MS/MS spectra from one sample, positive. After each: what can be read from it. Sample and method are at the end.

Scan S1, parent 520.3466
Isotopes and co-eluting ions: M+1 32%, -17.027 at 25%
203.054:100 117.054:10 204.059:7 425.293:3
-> Best ion formula, uncertain: C26H50NO9+. This scan alone may not settle the call. Observed at 2.3 min. CE 20.

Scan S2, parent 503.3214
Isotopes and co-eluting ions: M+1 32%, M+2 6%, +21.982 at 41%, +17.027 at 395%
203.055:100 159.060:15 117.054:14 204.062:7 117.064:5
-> Best ion formula, uncertain: C26H47O9+. Another ion of the same compound would help confirm this. Estimated probability 0.81. Observed at 2.3 min. CE 20.

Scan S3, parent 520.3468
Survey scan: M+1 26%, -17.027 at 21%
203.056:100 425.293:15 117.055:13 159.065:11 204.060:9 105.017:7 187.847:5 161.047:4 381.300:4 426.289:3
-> Fragments: 203.056 C8H11O6+, 159.065 C7H11O4+, 117.055 C5H9O3+. Best ion formula, uncertain: C26H50NO9+. Estimated probability 0.66. Observed at 2.3 min. CE 20.

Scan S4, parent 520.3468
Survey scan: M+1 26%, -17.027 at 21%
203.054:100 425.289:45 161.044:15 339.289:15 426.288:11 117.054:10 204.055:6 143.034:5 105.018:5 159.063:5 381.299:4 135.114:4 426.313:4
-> C26H50NO9+; most likely C26H46O9 as [M+NH4]+. No structure assigned. Observed at 2.3 min. CE 20.

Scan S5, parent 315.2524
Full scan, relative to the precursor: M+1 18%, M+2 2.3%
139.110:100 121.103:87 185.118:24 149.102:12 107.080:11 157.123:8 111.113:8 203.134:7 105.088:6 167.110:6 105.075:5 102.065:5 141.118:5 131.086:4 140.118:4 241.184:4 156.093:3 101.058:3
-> The ion is C18H35O4+. Observed at 2.3 min. CE 20.

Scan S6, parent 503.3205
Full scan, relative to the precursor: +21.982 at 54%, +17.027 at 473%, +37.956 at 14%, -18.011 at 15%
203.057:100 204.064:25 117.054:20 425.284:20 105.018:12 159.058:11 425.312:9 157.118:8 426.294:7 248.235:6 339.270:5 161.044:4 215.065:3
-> Best ion formula, uncertain: C26H47O9+. Another ion of the same compound would help confirm this. Observed at 2.3 min. CE 20.

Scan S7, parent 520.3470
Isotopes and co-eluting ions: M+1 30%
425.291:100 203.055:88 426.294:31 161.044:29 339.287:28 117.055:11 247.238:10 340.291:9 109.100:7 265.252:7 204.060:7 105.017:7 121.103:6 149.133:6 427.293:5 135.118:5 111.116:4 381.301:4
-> Main product ions: 425.291 C24H41O6+, 203.055 C8H11O6+, 161.044 C6H9O5+, 117.055 C5H9O3+. C26H50NO9+; most likely C26H46O9 as [M+NH4]+. No structure assigned. Estimated probability 0.82. Observed at 2.3 min. CE 20.

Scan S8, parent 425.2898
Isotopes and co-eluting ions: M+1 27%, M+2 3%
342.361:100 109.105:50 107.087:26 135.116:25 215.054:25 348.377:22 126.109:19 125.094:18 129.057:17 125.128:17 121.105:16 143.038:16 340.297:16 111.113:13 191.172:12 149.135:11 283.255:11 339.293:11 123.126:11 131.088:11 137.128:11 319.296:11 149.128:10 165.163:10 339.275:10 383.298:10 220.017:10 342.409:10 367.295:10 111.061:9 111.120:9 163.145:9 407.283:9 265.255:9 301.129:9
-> Best ion formula, uncertain: C24H41O6+. Observed at 2.3 min. CE 20.

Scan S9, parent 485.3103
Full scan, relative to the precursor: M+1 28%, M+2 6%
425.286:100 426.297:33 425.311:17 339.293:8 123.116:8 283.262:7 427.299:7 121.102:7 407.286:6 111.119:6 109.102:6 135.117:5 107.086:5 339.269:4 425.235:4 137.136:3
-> The ion is C26H45O8+. Observed at 2.3 min. CE 20.

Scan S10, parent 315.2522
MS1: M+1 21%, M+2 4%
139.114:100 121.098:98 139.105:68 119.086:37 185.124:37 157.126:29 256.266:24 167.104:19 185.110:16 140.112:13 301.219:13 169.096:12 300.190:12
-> C18H35O4+; most likely C18H34O4 as [M+H]+. No structure assigned. Some main peaks are unassigned, so the spectrum may be mixed. Observed at 2.3 min. CE 20.

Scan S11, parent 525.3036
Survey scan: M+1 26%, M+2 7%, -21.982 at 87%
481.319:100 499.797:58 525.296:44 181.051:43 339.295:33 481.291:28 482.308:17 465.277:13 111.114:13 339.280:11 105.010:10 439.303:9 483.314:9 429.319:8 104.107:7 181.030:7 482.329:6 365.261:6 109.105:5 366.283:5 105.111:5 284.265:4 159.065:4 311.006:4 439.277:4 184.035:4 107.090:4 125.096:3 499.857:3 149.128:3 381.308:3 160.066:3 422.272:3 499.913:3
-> Best ion formula, uncertain: C26H46NaO9+. Another ion of the same compound would help confirm this. Observed at 2.3 min. CE 20.

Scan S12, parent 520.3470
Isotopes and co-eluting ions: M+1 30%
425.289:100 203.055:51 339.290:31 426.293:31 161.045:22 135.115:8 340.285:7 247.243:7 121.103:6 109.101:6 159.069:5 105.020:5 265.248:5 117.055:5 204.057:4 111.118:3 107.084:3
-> C26H50NO9+; most likely C26H46O9 as [M+NH4]+. No structure assigned. Estimated probability 0.83. Observed at 2.3 min. CE 20.

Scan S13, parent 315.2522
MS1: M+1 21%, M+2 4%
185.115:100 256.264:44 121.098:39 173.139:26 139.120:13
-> The ion is C18H35O4+. This scan alone may not settle the call. Some main peaks are unassigned, so the spectrum may be mixed. Observed at 2.3 min. CE 20.

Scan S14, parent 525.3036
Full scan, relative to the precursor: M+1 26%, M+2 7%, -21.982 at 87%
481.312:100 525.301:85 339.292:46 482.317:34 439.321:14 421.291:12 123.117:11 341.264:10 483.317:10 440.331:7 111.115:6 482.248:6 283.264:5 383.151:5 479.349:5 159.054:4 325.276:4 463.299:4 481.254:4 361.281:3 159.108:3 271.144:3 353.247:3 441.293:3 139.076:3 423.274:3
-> C26H46NaO9+; most likely C26H46O9 as [M+Na]+. No structure assigned. Another ion of the same compound would help confirm this. Estimated probability 0.77. Observed at 2.3 min. CE 20.

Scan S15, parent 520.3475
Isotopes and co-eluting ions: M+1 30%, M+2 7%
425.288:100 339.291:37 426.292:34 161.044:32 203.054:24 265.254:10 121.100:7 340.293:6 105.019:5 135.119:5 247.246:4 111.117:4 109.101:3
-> C26H50NO9+; most likely C26H46O9 as [M+NH4]+. No structure assigned. Estimated probability 0.83. Observed at 2.4 min. CE 20.

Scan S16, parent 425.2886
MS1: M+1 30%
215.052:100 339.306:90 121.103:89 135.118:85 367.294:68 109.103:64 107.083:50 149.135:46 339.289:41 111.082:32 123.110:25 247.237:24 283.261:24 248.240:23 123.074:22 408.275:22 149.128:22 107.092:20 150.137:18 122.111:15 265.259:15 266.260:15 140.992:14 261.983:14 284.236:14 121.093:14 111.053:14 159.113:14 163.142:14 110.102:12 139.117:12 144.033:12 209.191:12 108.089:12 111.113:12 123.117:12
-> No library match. No confident formula. Mass differences fit C3H2O3 to 339.289. Low-mass fragments fit 159.113 C7H15N2O2+, 149.128 C6H17N2O2+, 123.117 C9H15+. Observed at 2.4 min. CE 20.

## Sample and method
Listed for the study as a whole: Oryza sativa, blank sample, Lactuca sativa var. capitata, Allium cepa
Mass spectrometer: Waters Xevo G2 Q-Tof
Sample metadata: growth med: soil (promix and vermiculite); tissue: leaf, stem; organism: Sesamum indicum
Title: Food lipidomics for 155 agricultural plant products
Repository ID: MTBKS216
